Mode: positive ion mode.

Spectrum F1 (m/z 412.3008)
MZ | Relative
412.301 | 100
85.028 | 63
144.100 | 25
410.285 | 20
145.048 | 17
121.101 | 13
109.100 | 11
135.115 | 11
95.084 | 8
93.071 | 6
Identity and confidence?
Tentative composition C23H40NO5+. What was isolated is the M+2 isotope of that ion. Retention 5.6 min.

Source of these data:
Sample origin: Homo sapiens
Mass spectrometer: maXis
Study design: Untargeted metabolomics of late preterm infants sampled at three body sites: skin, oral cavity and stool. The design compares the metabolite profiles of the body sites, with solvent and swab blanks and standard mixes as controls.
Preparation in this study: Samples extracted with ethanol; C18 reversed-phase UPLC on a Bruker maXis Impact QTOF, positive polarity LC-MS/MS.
Clinical group: healthy late preterm infant
Material: feces
Method: C18 RP-UPLC maXis Impact positive mode
Tags: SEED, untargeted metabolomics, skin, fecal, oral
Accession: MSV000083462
